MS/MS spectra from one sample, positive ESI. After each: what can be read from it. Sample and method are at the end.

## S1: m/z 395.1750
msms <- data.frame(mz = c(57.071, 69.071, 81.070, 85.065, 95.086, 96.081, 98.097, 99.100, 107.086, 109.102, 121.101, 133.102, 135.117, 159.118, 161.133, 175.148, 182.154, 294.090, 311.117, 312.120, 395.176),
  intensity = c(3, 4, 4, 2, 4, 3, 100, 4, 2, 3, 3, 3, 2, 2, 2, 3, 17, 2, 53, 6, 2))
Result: Fragments with one fitting formula: 98.097 C6H12N+. Formula: undetermined. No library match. Elutes at 469 s.

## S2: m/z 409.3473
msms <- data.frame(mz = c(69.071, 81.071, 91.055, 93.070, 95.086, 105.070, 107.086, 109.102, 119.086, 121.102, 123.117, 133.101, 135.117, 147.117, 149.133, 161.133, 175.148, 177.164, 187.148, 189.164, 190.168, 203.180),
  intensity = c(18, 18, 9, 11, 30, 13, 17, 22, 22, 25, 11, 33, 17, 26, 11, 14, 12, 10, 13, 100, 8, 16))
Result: Fragments with one fitting formula: 161.133 C12H17+, 149.133 C11H17+, 147.117 C11H15+, 135.117 C10H15+, 133.101 C10H13+, 123.117 C9H15+, 119.086 C9H11+, 109.102 C8H13+, 107.086 C8H11+, 105.070 C8H9+, 95.086 C7H11+, 93.070 C7H9+, 91.055 C7H7+, 81.071 C6H9+. Formula: undetermined. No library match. Elutes at 469 s.

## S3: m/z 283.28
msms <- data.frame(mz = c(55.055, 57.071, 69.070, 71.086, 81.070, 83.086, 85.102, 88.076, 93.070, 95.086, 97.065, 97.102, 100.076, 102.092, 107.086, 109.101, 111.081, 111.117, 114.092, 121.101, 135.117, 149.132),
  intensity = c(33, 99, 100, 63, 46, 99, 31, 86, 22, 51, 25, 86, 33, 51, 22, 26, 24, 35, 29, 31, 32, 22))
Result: Fragments with one fitting formula: 83.086 C6H11+, 81.070 C6H9+, 71.086 C5H11+, 69.070 C5H9+. Formula: undetermined. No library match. Elutes at 471 s.

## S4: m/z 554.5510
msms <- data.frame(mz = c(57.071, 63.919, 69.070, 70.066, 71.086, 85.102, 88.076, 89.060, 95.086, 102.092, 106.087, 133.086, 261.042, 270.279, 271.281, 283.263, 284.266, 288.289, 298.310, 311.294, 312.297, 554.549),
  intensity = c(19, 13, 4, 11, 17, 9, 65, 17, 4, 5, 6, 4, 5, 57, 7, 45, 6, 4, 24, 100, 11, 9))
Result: Fragments with one fitting formula: 106.087 C4H12NO2+, 102.092 C5H12NO+, 89.060 C4H9O2+, 88.076 C4H10NO+, 85.102 C6H13+, 71.086 C5H11+, 70.066 C4H8N+. Commonly read as 89.060 (polyethylene glycol unit), though other structures fit. Formula: undetermined. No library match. Elutes at 472 s.

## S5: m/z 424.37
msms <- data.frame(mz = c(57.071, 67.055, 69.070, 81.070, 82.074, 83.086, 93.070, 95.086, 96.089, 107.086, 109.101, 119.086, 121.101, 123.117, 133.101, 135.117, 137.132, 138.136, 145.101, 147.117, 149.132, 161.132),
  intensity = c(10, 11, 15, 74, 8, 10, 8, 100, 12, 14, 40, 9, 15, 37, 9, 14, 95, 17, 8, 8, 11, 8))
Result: Fragments with one fitting formula: 161.132 C12H17+, 149.132 C11H17+, 147.117 C11H15+, 145.101 C11H13+, 137.132 C10H17+, 135.117 C10H15+, 133.101 C10H13+, 123.117 C9H15+, 119.086 C9H11+, 109.101 C8H13+, 107.086 C8H11+, 95.086 C7H11+, 93.070 C7H9+, 83.086 C6H11+, 81.070 C6H9+, 69.070 C5H9+, 67.055 C5H7+. Formula: undetermined. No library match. Elutes at 472 s.

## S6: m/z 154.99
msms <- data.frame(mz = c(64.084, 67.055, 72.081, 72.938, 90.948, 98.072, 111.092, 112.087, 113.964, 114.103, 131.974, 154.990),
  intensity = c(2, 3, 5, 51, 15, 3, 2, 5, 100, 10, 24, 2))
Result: Reads as inorganic or metal-containing ion. Elutes at 472 s.

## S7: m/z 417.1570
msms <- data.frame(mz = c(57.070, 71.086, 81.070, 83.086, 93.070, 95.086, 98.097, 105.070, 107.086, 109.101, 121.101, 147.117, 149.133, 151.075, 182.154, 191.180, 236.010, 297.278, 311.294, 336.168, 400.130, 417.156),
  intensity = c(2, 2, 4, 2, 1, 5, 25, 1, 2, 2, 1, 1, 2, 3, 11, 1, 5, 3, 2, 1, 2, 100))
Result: Fragments with one fitting formula: 149.133 C11H17+, 109.101 C8H13+, 107.086 C8H11+, 98.097 C6H12N+, 95.086 C7H11+, 83.086 C6H11+, 81.070 C6H9+, 57.070 C4H9+. Formula: undetermined. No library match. Elutes at 473 s.

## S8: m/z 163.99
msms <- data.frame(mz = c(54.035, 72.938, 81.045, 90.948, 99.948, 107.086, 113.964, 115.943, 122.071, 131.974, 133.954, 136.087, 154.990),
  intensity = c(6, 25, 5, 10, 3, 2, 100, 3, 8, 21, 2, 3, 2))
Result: Reads as inorganic or metal-containing ion. Elutes at 473 s.

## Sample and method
Sample origin: Euphorbiaceae
MS platform: Q-Exactive Plus
Preparation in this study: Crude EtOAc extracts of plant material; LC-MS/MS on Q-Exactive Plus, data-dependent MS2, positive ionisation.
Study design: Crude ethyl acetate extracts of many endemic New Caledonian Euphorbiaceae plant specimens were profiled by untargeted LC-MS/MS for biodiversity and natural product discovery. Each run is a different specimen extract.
Extract: ethyl acetate
Method: Q-Exactive Plus, ddMS2, positive mode
Material: plant crude extract
Setting: New Caledonia
Project: New Caledonian Euphorbiaceae part2
